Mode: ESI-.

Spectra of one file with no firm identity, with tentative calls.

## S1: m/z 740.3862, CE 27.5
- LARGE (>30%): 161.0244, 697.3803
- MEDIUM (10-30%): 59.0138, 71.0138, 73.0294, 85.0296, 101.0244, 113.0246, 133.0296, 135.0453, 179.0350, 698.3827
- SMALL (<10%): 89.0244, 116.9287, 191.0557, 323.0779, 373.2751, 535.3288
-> Neutral losses: HNCO to 697.3803. Tentative formulas, best first: C37H58NO14- (score 0.72, explains 89%). Assuming C37H58NO14-: assigned ions: 697.3803 C36H57O13-, 535.3288 C30H47O8-, 373.2751 C24H37O3-, 323.0779 C15H15O8-, 191.0557 C7H11O6-, 179.0350 C9H7O4-, 161.0244 C9H5O3-, 135.0453 C8H7O2-, 133.0296 C8H5O2-, 113.0246 C5H5O3-, 101.0244 C4H5O3-, 89.0244 C3H5O3-, 85.0296 C4H5O2-, 73.0294 C3H5O2-, 71.0138 C3H3O2-, 59.0138 C2H3O2-.

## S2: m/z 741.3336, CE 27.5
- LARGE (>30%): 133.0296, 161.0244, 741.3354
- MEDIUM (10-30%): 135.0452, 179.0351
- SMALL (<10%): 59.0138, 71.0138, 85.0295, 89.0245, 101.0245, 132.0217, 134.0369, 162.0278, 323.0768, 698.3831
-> Likely formula C36H54O16 ([M-H]-, ion C36H53O16-). (p = 0.89).
Assigned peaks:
59.0138 C2H3O2-
71.0138 C3H3O2-
133.0296 C8H5O2-
135.0452 C8H7O2-
161.0244 C9H5O3-
179.0351 C9H7O4-
741.3354 C36H53O16- (precursor)

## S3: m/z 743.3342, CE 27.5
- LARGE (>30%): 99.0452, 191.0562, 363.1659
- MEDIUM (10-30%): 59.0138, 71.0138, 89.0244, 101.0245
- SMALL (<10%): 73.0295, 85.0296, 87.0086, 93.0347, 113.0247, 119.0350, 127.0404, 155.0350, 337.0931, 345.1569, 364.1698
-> Tentative composition C32H55O19-. (p = 0.60).
Assigned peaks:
59.0138 C2H3O2-
71.0138 C3H3O2-
85.0296 C4H5O2-
89.0244 C3H5O3-
93.0347 C6H5O-
99.0452 C5H7O2-
101.0245 C4H5O3-
113.0247 C5H5O3-
119.0350 C4H7O4-
191.0562 C7H11O6-
337.0931 C16H17O8-
345.1569 C16H25O8-
363.1659 C16H27O9-

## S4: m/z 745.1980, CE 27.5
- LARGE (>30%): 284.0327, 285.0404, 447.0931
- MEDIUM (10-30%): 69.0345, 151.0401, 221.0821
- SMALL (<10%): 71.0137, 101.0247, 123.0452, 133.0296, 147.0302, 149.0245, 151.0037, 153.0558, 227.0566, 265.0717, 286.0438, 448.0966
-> Likely formula C35H38O18 ([M-H]-, ion C35H37O18-). Likely class: Flavonoids. (p = 0.90).
Assigned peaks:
69.0345 C4H5O-
123.0452 C7H7O2-
151.0401 C8H7O3-
221.0821 C12H13O4-
265.0717 C13H13O6-
284.0327 C15H8O6-•
285.0404 C15H9O6-
447.0931 C21H19O11-

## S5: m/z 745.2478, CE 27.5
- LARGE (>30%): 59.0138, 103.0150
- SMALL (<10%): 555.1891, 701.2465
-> Fragments with one fitting formula: 59.0138 C2H3O2-. Tentative formulas, best first: C35H41N2O16- (score 0.13, explains 100%).

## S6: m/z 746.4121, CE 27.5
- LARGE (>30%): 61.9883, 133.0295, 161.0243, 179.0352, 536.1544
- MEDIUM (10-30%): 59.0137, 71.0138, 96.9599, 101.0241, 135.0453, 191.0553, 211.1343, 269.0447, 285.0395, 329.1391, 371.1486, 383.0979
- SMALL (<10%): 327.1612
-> Fragments with one fitting formula: 101.0241 C4H5O3-, 71.0138 C3H3O2-, 59.0137 C2H3O2-.

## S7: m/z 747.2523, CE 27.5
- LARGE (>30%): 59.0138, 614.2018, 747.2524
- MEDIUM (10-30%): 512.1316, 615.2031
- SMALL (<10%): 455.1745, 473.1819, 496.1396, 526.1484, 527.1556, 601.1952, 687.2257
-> Fragments with one fitting formula: 59.0138 C2H3O2-. Tentative formulas, best first: C37H39N4O13- (score 0.13, explains 94%).

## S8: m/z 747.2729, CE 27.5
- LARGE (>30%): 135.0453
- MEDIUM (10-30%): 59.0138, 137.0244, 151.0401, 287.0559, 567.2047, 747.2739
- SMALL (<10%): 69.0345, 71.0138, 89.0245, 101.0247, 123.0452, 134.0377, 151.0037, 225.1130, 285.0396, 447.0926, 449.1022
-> Fragments with one fitting formula: 151.0401 C8H7O3-, 137.0244 C7H5O3-, 123.0452 C7H7O2-, 89.0245 C3H5O3-, 71.0138 C3H3O2-, 69.0345 C4H5O-, 59.0138 C2H3O2-. Tentative formulas, best first: C34H43N4O15- (score 0.09, explains 100%).

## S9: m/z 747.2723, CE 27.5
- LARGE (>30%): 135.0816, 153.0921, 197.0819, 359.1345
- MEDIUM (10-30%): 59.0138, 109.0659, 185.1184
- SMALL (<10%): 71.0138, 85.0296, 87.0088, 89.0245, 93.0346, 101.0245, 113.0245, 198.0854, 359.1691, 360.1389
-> Tentative composition C33H47O19-. (p = 0.63).
Assigned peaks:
59.0138 C2H3O2-
71.0138 C3H3O2-
87.0088 C3H3O3-
89.0245 C3H5O3-
109.0659 C7H9O-
135.0816 C9H11O-
153.0921 C9H13O2-
185.1184 C10H17O3-
197.0819 C10H13O4-
359.1345 C16H23O9-

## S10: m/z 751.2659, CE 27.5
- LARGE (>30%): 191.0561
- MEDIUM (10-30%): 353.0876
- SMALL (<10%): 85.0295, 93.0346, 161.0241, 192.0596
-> Tentative composition C32H47O20-. (p = 0.51).
Assigned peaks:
85.0295 C4H5O2-
191.0561 C7H11O6-
353.0876 C16H17O9-

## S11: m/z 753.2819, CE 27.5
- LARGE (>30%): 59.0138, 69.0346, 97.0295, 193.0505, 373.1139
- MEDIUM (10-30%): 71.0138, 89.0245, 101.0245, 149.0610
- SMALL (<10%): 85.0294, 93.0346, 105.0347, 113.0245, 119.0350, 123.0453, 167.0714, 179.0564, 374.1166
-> Tentative formulas, best first: C32H49O20- (score 0.88, explains 100%). Assuming C32H49O20-: fragments: 373.1139 C16H21O10-, 193.0505 C10H9O4-, 167.0714 C9H11O3-, 149.0610 C9H9O2-, 123.0453 C7H7O2-, 119.0350 C4H7O4-, 113.0245 C5H5O3-, 101.0245 C4H5O3-, 97.0295 C5H5O2-, 93.0346 C6H5O-, 89.0245 C3H5O3-, 85.0294 C4H5O2-, 71.0138 C3H3O2-, 69.0346 C4H5O-, 59.0138 C2H3O2-.

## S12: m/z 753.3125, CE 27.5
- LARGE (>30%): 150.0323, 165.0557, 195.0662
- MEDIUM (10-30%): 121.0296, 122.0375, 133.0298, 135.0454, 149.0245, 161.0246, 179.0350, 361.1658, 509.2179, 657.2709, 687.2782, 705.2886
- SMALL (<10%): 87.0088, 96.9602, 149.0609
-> [M-H]- of C40H50O14; a weak lead is COc1cc(C(O)C(CO)Oc2ccc(CC(CO)C(CO)Cc3ccc(OC(CO)C(O)c4ccc(O)c(OC)c4)c(OC)c3)cc2OC)ccc1O or something close to it. Likely class: Dibenzylbutane lignans. (p = 0.50).
Chance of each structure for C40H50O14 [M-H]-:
COc1cc(C(O)C(CO)Oc2ccc(CC(CO)C(CO)Cc3ccc(OC(CO)C(O)c4ccc(O)c(OC)c4)c(OC)c3)cc2OC)ccc1O 29%
COc1cc(CC(CO)C(CO)Cc2ccc(OC(CO)C(O)c3ccc(OC(CO)C(O)c4ccc(O)c(OC)c4)c(OC)c3)c(OC)c2)ccc1O (in silico) 5%
other 66%
Assigned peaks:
87.0088 C3H3O3-
121.0296 C7H5O2-
122.0375 C7H6O2-•
133.0298 C8H5O2-
135.0454 C8H7O2-
149.0245 C8H5O3-
149.0609 C9H9O2-
150.0323 C8H6O3-•
161.0246 C9H5O3-
165.0557 C9H9O3-
179.0350 C9H7O4-
195.0662 C10H11O4-
361.1658 C20H25O6-
509.2179 C29H33O8-
657.2709 C38H41O10- loss of C2H8O4

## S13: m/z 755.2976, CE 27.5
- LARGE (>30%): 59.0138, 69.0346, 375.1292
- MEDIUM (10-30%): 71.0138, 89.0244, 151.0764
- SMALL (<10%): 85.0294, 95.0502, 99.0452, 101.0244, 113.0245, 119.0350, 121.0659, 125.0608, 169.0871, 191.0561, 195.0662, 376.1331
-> Tentative composition C32H51O20-. (p = 0.63).
Assigned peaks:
59.0138 C2H3O2-
69.0346 C4H5O-
71.0138 C3H3O2-
85.0294 C4H5O2-
89.0244 C3H5O3-
95.0502 C6H7O-
101.0244 C4H5O3-
113.0245 C5H5O3-
119.0350 C4H7O4-
121.0659 C8H9O-
151.0764 C9H11O2-
195.0662 C10H11O4-

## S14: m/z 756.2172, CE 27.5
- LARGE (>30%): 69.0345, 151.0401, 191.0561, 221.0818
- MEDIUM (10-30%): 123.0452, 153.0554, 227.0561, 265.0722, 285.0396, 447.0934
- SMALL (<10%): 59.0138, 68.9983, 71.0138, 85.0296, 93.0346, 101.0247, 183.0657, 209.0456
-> Fragments with one fitting formula: 151.0401 C8H7O3-, 123.0452 C7H7O2-, 101.0247 C4H5O3-, 93.0346 C6H5O-, 85.0296 C4H5O2-, 71.0138 C3H3O2-, 69.0345 C4H5O-, 59.0138 C2H3O2-.

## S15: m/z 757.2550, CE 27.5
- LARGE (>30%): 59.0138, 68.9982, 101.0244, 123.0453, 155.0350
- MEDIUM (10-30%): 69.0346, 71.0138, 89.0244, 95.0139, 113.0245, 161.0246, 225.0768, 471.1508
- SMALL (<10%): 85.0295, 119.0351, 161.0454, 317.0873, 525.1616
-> Tentative formulas, best first: C34H45O19- (score 0.76, explains 94%); C28H46N4O18P- (score 0.09, explains 97%). If right, neutral C34H46O19, [M-H]-. Assuming C34H45O19-: peaks explained: 525.1616 C24H29O13-, 471.1508 C21H27O12-, 225.0768 C11H13O5-, 161.0454 C6H9O5-, 161.0246 C9H5O3-, 155.0350 C7H7O4-, 123.0453 C7H7O2-, 119.0351 C4H7O4-, 113.0245 C5H5O3-, 101.0244 C4H5O3-, 95.0139 C5H3O2-, 89.0244 C3H5O3-, 85.0295 C4H5O2-, 71.0138 C3H3O2-, 69.0346 C4H5O-, 68.9982 C3HO2-, 59.0138 C2H3O2-. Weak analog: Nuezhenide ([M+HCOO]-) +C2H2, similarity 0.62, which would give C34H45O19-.

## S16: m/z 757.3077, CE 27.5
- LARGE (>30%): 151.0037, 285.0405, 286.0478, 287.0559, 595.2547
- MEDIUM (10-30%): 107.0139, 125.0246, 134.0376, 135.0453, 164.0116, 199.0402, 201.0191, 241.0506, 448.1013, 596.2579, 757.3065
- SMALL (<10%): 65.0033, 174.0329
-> Neutral losses: C6H10O5 to 595.2547. Fragments with one fitting formula: 125.0246 C6H5O3-.

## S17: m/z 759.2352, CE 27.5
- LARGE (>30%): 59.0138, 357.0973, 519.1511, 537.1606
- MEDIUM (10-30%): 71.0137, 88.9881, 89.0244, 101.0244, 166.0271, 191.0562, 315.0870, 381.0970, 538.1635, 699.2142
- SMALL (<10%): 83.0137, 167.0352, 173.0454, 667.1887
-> Likely formula C31H40O18 ([M+CH3COO]-, ion C33H43O20-). (p = 0.95).
Assigned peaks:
59.0138 C2H3O2-
71.0137 C3H3O2-
83.0137 C4H3O2-
88.9881 C2HO4-
89.0244 C3H5O3-
101.0244 C4H5O3-
166.0271 C8H6O4-•
167.0352 C8H7O4-
173.0454 C7H9O5-
191.0562 C7H11O6-
519.1511 C25H27O12-
667.1887 C30H35O17- loss of C3H8O3
699.2142 C31H39O18- loss of C2H4O2

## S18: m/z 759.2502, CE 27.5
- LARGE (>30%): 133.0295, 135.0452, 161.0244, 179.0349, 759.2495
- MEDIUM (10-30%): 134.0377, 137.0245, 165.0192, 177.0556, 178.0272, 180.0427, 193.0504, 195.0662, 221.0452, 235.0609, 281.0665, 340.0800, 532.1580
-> Tentative composition C37H43O17-. (p = 0.84).
Assigned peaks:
133.0295 C8H5O2-
134.0377 C8H6O2-•
135.0452 C8H7O2-
137.0245 C7H5O3-
161.0244 C9H5O3-
165.0192 C8H5O4-
177.0556 C10H9O3-
178.0272 C9H6O4-•
179.0349 C9H7O4-
180.0427 C9H8O4-•
193.0504 C10H9O4-
195.0662 C10H11O4-
221.0452 C11H9O5-
235.0609 C12H11O5-
281.0665 C13H13O7-
340.0800 C15H16O9-•
759.2495 C37H43O17- (precursor)

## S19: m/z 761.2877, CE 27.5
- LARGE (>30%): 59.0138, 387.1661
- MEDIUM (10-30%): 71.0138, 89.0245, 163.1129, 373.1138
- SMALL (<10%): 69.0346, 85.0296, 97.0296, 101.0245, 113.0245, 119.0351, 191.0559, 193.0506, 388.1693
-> Tentative composition C34H49O19-. (p = 0.76).
Assigned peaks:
59.0138 C2H3O2-
71.0138 C3H3O2-
89.0245 C3H5O3-
97.0296 C5H5O2-
101.0245 C4H5O3-
163.1129 C11H15O-
373.1138 C16H21O10-
387.1661 C18H27O9-

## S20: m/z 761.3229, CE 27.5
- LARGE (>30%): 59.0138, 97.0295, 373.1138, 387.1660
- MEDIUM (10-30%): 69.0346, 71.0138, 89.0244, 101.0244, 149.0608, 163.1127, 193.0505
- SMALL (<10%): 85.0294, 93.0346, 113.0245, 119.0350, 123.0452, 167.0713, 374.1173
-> Fragments with one fitting formula: 163.1127 C11H15O-, 123.0452 C7H7O2-, 119.0350 C4H7O4-, 113.0245 C5H5O3-, 101.0244 C4H5O3-, 97.0295 C5H5O2-, 93.0346 C6H5O-, 89.0244 C3H5O3-, 85.0294 C4H5O2-, 71.0138 C3H3O2-, 69.0346 C4H5O-, 59.0138 C2H3O2-.

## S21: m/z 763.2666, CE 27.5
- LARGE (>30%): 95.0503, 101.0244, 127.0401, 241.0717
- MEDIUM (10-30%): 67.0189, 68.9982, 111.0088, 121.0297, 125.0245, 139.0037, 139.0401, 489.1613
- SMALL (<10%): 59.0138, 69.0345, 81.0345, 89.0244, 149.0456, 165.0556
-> Tentative composition C33H47O20-. (p = 0.83).
Assigned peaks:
59.0138 C2H3O2-
67.0189 C4H3O-
68.9982 C3HO2-
69.0345 C4H5O-
81.0345 C5H5O-
89.0244 C3H5O3-
95.0503 C6H7O-
101.0244 C4H5O3-
111.0088 C5H3O3-
121.0297 C7H5O2-
125.0245 C6H5O3-
127.0401 C6H7O3-
139.0401 C7H7O3-
149.0456 C5H9O5-
165.0556 C9H9O3-
241.0717 C11H13O6-
489.1613 C21H29O13-

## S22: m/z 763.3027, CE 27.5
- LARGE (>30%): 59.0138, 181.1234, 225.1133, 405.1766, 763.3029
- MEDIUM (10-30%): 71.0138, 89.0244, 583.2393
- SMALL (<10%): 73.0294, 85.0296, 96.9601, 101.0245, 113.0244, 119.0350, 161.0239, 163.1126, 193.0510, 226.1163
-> Tentative composition C34H51O19-. (p = 0.60).
Assigned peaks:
59.0138 C2H3O2-
71.0138 C3H3O2-
73.0294 C3H5O2-
89.0244 C3H5O3-
101.0245 C4H5O3-
113.0244 C5H5O3-
161.0239 C9H5O3-
163.1126 C11H15O-
181.1234 C11H17O2-
193.0510 C10H9O4-
225.1133 C12H17O4-
405.1766 C18H29O10-
583.2393 C28H39O13-
763.3029 C34H51O19- (precursor)

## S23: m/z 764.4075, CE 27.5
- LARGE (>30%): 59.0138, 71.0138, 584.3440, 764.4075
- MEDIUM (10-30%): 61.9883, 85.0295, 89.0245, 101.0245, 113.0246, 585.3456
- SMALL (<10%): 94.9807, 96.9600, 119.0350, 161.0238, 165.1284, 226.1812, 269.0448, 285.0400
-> Neutral losses: C6H12O6 to 584.3440. Fragments with one fitting formula: 165.1284 C11H17O-, 119.0350 C4H7O4-, 113.0246 C5H5O3-, 101.0245 C4H5O3-, 89.0245 C3H5O3-, 85.0295 C4H5O2-, 71.0138 C3H3O2-, 59.0138 C2H3O2-.

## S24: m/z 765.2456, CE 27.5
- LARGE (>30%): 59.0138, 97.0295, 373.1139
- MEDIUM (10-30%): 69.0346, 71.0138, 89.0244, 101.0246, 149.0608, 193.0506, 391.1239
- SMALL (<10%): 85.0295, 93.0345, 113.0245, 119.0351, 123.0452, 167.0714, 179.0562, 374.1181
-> Fragments with one fitting formula: 123.0452 C7H7O2-, 119.0351 C4H7O4-, 113.0245 C5H5O3-, 101.0246 C4H5O3-, 97.0295 C5H5O2-, 93.0345 C6H5O-, 89.0244 C3H5O3-, 71.0138 C3H3O2-, 69.0346 C4H5O-, 59.0138 C2H3O2-.

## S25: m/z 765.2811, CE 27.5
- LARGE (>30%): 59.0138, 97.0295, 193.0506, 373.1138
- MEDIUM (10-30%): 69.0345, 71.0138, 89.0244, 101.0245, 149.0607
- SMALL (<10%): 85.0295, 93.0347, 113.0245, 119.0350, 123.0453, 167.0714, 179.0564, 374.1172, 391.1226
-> Fragments with one fitting formula: 123.0453 C7H7O2-, 119.0350 C4H7O4-, 113.0245 C5H5O3-, 101.0245 C4H5O3-, 97.0295 C5H5O2-, 93.0347 C6H5O-, 89.0244 C3H5O3-, 71.0138 C3H3O2-, 69.0345 C4H5O-, 59.0138 C2H3O2-.
